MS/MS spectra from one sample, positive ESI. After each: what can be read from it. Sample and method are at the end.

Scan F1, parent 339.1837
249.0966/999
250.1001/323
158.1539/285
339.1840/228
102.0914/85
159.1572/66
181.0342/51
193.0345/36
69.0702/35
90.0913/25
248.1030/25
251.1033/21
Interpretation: Fragments with one fitting formula: 158.1539 C9H20NO+, 102.0914 C5H12NO+. Elutes at 103 s.

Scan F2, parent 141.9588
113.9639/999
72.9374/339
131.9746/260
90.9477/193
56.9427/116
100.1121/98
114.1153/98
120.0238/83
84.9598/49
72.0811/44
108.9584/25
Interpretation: Reads as inorganic or metal-containing ion. Confidence 0.80. Elutes at 110 s.

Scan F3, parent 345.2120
72.0810/999 (C4H10N+)
86.0964/842 (C5H12N+)
186.1238/636 (C8H16N3O2+ loss of C7H13NO3)
247.1286/623 (C10H19N2O5+ loss of C5H10N2)
201.1236/406 (C9H17N2O3+ loss of C6H12N2O2)
70.0653/199 (C4H8N+)
132.1019/194 (C6H14NO2+)
214.1181/147 (C9H16N3O3+ loss of C6H13NO2)
116.0707/142 (C5H10NO2+)
169.0971/138 (C8H13N2O2+ loss of C7H16N2O3)
141.1024/125 (C7H13N2O+)
200.1398/114 (C9H18N3O2+ loss of C6H11NO3)
127.0869/93 (C6H11N2O+)
199.1807/82 (C11H23N2O+ loss of C4H6N2O4)
Interpretation: Ion C15H29N4O5+, likely [M+H]+ of C15H28N4O5; structure open. A better scan would help confirm this. Confidence 0.78. Elutes at 116 s.
Candidates for C15H28N4O5 [M+H]+, with the chance of each: Val-Asn-Ile, CCC(C)C(NC(=O)C(CC(N)=O)NC(=O)C(N)C(C)C)C(=O)O (13%); Val-Asn-Leu, CC(C)CC(NC(=O)C(CC(N)=O)NC(=O)C(N)C(C)C)C(=O)O (3%); other (84%)

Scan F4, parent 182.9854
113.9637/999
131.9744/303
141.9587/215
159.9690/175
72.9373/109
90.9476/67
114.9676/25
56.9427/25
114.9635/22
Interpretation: Reads as inorganic or metal-containing ion. Confidence 0.80. Elutes at 117 s.

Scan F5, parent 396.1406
120.0808/999 (C8H10N+)
166.0862/506 (C9H12NO2+)
70.0290/456 (C3H4NO+)
185.0559/389 (C7H9N2O4+)
235.1072/361 (C12H15N2O3+ loss of C5H7NO5)
281.1128/300 (C13H17N2O5+ loss of C4H5NO3)
231.0610/291 (C8H11N2O6+ loss of C9H11NO2)
88.0391/170 (C3H6NO2+)
203.1030/143 (C8H15N2O4+ loss of C9H7NO4)
251.1022/131 (C12H15N2O4+ loss of C5H7NO4)
70.0654/126 (C4H8N+)
332.1232/118 (C13H20N2O8+•)
231.0974/111 (C9H15N2O5+ loss of C8H7NO3)
158.0446/108 (C6H8NO4+)
Interpretation: Tentatively Asp-Asp-Phe, NC(CC(=O)O)C(=O)NC(CC(=O)O)C(=O)NC(Cc1ccccc1)C(=O)O or a related isomer (C17H21N3O8, [M+H]+). Confidence 0.51. Elutes at 117 s.
Candidates for C17H21N3O8 [M+H]+, with the chance of each: NC(CC(=O)NC(CC(=O)O)C(=O)NC(Cc1ccccc1)C(=O)O)C(=O)O (20%); Asp-Asp-Phe, NC(CC(=O)O)C(=O)NC(CC(=O)O)C(=O)NC(Cc1ccccc1)C(=O)O (16%); other (64%)

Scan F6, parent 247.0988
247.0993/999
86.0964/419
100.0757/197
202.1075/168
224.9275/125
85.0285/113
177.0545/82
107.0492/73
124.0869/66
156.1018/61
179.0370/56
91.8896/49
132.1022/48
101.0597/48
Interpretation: Neutral losses: C5H8 to 179.0370. Fragments with one fitting formula: 124.0869 C6H10N3+, 101.0597 C5H9O2+, 85.0285 C4H5O2+. Elutes at 118 s.

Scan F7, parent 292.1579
114.1278/999 (C7H16N+ loss of C9H7ClN2)
292.1567/946 (precursor)
179.0370/534 (C9H8ClN2+ loss of C7H15N)
139.0390/368
247.0992/345 (C14H16ClN2+ loss of C2H7N)
86.0964/295 (C5H12N+)
144.0807/247 (C10H10N+ loss of C6H13ClN2)
140.0426/166
70.0653/163 (C4H8N+)
181.0340/141
84.0807/123 (C5H10N+)
206.1179/114
123.0441/109
136.0759/108
Interpretation: [M+H]+ of C16H22ClN3; best candidate, uncertain: Desethylchloroquine, CCNCCCC(C)Nc1ccnc2cc(Cl)ccc12. Confidence 0.55. Elutes at 121 s.
Candidates for C16H22ClN3 [M+H]+, with the chance of each: Desethylchloroquine, CCNCCCC(C)Nc1ccnc2cc(Cl)ccc12 (55%); other (45%)

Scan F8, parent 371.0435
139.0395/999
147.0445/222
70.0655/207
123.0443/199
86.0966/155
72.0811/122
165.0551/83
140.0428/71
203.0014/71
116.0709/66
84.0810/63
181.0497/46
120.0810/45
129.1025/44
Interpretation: Tentative formulas, best first: C18H12ClN2O5+ (score 0.09, explains 84%). Fragments with one fitting formula: 139.0395 C7H7O3+, 123.0443 C7H7O2+, 116.0709 C5H10NO2+, 86.0966 C5H12N+, 84.0810 C5H10N+, 72.0811 C4H10N+, 70.0655 C4H8N+. Commonly read as 86.0966 (leucine or isoleucine immonium), 70.0655 (proline immonium), though other structures fit. Elutes at 129 s.

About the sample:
Species: Homo sapiens
Instrument: Q Exactive
Preparation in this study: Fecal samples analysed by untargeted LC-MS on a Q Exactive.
Material: feces
Clinical group: inflammatory bowel disease
Dataset: IBD Stool Samples Metabolomics
MassIVE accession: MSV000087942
